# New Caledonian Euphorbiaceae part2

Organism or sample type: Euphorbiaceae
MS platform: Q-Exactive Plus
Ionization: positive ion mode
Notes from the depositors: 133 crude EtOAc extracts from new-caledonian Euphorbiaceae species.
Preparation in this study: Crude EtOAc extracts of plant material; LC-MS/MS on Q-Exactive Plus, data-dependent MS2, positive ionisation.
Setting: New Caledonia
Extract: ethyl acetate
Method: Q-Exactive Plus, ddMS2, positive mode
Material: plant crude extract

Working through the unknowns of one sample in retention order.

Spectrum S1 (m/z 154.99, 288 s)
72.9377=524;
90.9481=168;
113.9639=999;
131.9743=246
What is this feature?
Reads as inorganic or metal-containing ion.

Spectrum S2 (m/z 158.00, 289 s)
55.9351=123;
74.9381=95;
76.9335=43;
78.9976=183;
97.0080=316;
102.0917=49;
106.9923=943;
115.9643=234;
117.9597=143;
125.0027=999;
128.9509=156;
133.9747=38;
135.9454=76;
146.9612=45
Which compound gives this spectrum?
Reads as inorganic or metal-containing ion. This scan alone may not settle the call.

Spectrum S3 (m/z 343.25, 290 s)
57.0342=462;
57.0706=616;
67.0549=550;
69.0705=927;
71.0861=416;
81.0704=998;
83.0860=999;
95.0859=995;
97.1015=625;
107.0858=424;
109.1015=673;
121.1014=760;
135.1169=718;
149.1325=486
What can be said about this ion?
By mass alone: 149.1325 C11H17+, 135.1169 C10H15+, 109.1015 C8H13+, 107.0858 C8H11+, 97.1015 C7H13+, 95.0859 C7H11+, 83.0860 C6H11+, 81.0704 C6H9+, 71.0861 C5H11+, 69.0705 C5H9+, 67.0549 C5H7+. Formula: undetermined. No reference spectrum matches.

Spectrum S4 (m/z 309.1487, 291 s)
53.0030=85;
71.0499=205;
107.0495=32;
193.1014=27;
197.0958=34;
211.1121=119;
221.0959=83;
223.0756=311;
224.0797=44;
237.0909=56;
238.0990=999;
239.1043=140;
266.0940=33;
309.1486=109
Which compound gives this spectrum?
Formula: undetermined. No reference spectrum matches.

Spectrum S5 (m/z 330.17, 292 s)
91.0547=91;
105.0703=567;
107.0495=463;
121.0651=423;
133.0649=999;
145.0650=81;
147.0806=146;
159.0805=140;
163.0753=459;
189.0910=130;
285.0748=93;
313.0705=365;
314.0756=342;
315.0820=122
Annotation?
By mass alone: 121.0651 C8H9O+, 107.0495 C7H7O+, 105.0703 C8H9+, 91.0547 C7H7+. Formula: undetermined. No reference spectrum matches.

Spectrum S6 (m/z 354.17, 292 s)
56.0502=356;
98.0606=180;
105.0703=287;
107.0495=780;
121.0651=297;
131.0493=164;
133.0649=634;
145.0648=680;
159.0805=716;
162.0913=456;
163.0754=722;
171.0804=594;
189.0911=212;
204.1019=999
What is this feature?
By mass alone: 121.0651 C8H9O+, 107.0495 C7H7O+, 105.0703 C8H9+, 98.0606 C5H8NO+. Formula: undetermined. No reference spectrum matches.

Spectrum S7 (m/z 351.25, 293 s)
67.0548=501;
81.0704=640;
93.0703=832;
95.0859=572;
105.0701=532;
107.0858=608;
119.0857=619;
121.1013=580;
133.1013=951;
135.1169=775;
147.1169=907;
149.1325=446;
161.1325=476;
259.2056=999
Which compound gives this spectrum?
By mass alone: 149.1325 C11H17+, 147.1169 C11H15+, 135.1169 C10H15+, 119.0857 C9H11+, 107.0858 C8H11+, 105.0701 C8H9+, 95.0859 C7H11+, 93.0703 C7H9+, 81.0704 C6H9+, 67.0548 C5H7+. Formula: undetermined. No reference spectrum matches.

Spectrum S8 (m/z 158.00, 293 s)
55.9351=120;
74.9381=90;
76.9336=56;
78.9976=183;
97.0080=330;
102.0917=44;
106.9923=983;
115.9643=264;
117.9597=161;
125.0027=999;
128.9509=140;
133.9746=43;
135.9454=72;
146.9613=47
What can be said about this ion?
Reads as inorganic or metal-containing ion. This scan alone may not settle the call.
